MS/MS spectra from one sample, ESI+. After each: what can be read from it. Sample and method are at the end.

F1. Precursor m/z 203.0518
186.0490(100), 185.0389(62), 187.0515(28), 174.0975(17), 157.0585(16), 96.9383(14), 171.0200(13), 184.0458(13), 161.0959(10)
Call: Ion formula C12H11OS+; adduct and structure open. A better scan would help confirm this. tR 4.1 min.

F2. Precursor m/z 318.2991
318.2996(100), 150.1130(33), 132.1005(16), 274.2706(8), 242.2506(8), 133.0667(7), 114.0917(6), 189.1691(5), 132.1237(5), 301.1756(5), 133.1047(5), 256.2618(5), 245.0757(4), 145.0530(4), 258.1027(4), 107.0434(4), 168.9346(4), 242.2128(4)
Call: Ion formula probably C18H40NO3+. tR 4.8 min.

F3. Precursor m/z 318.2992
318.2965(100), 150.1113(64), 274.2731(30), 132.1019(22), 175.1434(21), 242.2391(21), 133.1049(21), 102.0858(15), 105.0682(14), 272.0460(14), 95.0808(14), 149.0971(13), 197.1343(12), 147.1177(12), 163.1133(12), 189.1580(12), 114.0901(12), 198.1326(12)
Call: By mass alone: 150.1113 C6H16NO3+. Ranked ion formulas (unconfirmed): C18H40NO3+ 0.31. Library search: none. tR 4.8 min.

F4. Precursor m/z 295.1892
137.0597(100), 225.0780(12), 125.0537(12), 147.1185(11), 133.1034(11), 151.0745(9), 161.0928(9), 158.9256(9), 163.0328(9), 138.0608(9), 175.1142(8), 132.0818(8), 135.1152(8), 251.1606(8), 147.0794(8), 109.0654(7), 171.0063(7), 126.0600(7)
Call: Ion C17H27O4+, likely [M+H]+ of C17H26O4; structure open. (p = 0.77). tR 4.9 min.
Structure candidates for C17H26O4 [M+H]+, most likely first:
  10-(4-hydroxy-3-methoxyphenyl)decanoic acid, COc1cc(CCCCCCCCCC(=O)O)ccc1O: 0.15
  other: 0.85
Annotated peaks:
  151.0745: C9H11O2+
  147.0794: C10H11O+
  137.0597: C8H9O2+
  109.0654: C7H9O+

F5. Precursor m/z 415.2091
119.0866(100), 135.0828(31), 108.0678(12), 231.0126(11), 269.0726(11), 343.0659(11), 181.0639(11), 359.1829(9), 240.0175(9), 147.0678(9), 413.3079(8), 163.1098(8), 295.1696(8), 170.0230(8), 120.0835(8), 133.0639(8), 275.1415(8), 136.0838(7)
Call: Ion formula probably C22H32NaO6+. (p = 0.57). tR 5.4 min.
Annotated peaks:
  275.1415: C20H19O+
  163.1098: C9H16NaO+
  133.0639: C9H9O+
  119.0866: C9H11+

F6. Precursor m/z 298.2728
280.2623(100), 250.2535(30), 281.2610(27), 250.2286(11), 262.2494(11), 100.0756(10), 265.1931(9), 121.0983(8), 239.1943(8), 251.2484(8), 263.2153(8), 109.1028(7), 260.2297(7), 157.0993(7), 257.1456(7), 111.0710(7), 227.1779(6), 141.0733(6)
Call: Ion C18H36NO2+, likely [M+H]+ of C18H35NO2; structure open. (p = 0.81). tR 5.5 min.
Annotated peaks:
  280.2623: C18H34NO+ loss of H2O
  250.2535: C17H32N+ loss of CH4O2
  100.0756: C5H10NO+

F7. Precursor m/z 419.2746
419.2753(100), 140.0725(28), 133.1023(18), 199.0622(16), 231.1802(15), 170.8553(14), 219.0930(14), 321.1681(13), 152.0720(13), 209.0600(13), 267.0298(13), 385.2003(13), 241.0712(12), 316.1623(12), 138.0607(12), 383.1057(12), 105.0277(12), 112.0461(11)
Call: By mass alone: 152.0720 C8H10NO2+, 133.1023 C10H13+. Formula: undetermined. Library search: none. tR 5.7 min.

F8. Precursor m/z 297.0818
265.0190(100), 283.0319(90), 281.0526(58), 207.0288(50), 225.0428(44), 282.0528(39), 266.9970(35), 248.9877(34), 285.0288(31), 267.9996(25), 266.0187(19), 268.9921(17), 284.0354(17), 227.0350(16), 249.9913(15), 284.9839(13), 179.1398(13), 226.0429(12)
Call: Reads as siloxane background ion. A better scan would help confirm this. (p = 0.93). tR 5.7 min.

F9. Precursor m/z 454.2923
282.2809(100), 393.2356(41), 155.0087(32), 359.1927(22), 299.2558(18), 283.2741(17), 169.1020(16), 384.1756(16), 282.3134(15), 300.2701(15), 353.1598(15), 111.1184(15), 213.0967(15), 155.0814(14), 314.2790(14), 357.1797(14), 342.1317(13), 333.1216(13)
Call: Ion formula probably C21H45NO7P+. Much of the strong signal is not assigned to this ion. tR 5.7 min.

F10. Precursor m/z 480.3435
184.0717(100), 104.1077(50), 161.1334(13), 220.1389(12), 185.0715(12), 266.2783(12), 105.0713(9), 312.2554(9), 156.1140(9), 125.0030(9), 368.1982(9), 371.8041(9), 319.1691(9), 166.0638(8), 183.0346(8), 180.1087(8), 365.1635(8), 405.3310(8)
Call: Ion formula probably C24H51NO6P+. tR 5.8 min.

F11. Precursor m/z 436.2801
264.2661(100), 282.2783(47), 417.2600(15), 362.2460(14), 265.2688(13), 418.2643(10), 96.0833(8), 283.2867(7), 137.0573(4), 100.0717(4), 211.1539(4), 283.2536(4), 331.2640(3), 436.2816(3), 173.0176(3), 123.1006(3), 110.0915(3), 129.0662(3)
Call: Ion formula probably C21H43NO6P+. A better scan would help confirm this. tR 5.8 min.

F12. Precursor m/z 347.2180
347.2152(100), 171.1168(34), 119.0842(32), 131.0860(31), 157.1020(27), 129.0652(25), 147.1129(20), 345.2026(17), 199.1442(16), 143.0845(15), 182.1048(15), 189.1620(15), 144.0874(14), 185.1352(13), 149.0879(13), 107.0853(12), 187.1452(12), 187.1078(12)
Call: By mass alone: 171.1168 C13H15+, 157.1020 C12H13+, 131.0860 C10H11+. Formula: undetermined. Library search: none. tR 5.9 min.

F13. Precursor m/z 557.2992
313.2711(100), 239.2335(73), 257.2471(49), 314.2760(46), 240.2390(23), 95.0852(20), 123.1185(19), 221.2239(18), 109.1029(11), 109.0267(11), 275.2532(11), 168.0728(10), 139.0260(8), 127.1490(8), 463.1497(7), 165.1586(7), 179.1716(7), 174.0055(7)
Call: Ion formula probably C25H49O11S+. A better scan would help confirm this. tR 6.0 min.

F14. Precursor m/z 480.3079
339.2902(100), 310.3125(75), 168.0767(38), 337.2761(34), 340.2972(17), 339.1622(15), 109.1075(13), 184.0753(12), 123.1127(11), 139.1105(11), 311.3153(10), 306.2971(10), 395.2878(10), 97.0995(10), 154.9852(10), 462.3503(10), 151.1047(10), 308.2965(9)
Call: Ion formula probably C23H47NO7P+. Likely class: Glycerophospholipids. (p = 0.82). tR 6.0 min.
Annotated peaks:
  339.2902: C21H39O3+
  337.2761: C21H37O3+
  310.3125: C20H40NO+
  308.2965: C20H38NO+
  184.0753: C12H10NO+
  139.1105: C9H15O+

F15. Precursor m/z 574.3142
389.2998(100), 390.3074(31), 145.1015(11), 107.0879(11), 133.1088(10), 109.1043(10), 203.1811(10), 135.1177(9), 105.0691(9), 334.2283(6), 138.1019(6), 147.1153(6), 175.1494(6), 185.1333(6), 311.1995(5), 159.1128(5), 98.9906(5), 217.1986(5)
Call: Probably LPS 22:4, C28H48NO9P, as [M+H]+. (p = 0.82). tR 6.0 min.
Annotated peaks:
  203.1811: C15H23+
  185.1333: C14H17+
  175.1494: C13H19+
  145.1015: C11H13+
  135.1177: C10H15+
  105.0691: C8H9+

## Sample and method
Species: Oculina patagonica
Instrument: maXis
Study design: Oculina patagonica corals and the pathogens Vibrio mediterranei and Vibrio coralliilyticus were studied alone and together, in petri-dish cultures and in coral experiments at 20 and 28 °C. Corals were uninfected, infected, or exposed to vibrios enclosed in dialysis membranes. The aim was to see how Vibrio competition changes coral metabolomes.
Material: coral tissue
Setting: 28 °C
Treatment: coral with the two vibrios in the same membrane
Method: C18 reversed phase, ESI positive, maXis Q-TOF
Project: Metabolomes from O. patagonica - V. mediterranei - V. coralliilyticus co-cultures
